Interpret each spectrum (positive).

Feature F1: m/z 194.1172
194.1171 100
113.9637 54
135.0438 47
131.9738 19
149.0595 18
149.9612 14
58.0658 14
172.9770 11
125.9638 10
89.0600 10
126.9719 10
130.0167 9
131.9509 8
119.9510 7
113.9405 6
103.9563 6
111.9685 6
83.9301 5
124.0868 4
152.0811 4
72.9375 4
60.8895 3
Composition C11H16NO2+; not identified further. A better scan would help confirm this. RT = 6.1 min

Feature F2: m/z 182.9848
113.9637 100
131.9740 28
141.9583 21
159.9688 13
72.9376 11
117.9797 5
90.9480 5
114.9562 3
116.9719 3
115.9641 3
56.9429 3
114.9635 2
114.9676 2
Likely inorganic or metal-containing ion. (p = 0.80). RT = 6.1 min

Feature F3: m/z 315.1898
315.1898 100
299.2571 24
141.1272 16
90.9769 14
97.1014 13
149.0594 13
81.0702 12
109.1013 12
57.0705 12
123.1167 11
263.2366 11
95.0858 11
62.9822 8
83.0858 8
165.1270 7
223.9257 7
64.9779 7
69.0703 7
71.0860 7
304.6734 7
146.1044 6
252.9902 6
Low-mass fragments fit 165.1270 C11H17O+, 141.1272 C9H17O+, 123.1167 C9H15+, 109.1013 C8H13+, 97.1014 C7H13+, 95.0858 C7H11+, 83.0858 C6H11+, 81.0702 C6H9+. No confident formula. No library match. RT = 6.0 min

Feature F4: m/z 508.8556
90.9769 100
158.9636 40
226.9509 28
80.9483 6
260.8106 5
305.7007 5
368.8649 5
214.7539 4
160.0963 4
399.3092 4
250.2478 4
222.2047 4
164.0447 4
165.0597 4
Likely inorganic or metal-containing ion. (p = 0.80). RT = 6.0 min

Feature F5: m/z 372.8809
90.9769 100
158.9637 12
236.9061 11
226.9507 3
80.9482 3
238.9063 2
Likely inorganic or metal-containing ion. (p = 0.80). RT = 6.0 min

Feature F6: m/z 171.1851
100.1122 100 C6H14N+
109.1012 29
67.0548 20 C5H7+
89.0713 17
149.9400 13
128.1431 10 C8H18N+
72.0448 10
131.9295 7
155.1062 7
101.1157 5
55.0550 5 C4H7+
83.0860 4 C6H11+
130.0612 4
72.0814 4
95.0859 3
171.1856 3 precursor
110.1048 3
90.9035 3
148.9769 3
137.0959 3
119.0855 3
130.9663 3
C10H23N2+; most likely C10H22N2 as [M+H]+. No structure assigned. (p = 0.89). RT = 6.0 min

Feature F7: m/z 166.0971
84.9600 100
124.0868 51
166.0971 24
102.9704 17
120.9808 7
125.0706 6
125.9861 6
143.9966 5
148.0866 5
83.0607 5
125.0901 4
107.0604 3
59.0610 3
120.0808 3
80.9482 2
C8H12N3O+; most likely C8H11N3O as [M+H]+. No structure assigned. Much of the strong signal is not assigned to this ion. RT = 6.0 min

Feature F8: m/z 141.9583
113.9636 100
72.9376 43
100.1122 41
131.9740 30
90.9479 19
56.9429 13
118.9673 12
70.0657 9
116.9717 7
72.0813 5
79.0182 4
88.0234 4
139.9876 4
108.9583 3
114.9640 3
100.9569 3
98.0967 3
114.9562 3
Likely inorganic or metal-containing ion. (p = 0.80). RT = 6.1 min

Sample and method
Source: Homo sapiens
Mass spectrometer: Q Exactive
Study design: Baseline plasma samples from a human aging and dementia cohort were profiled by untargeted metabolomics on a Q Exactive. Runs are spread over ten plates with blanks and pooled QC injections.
Material: blood plasma
Title: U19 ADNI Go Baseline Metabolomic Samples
Keywords: plasma
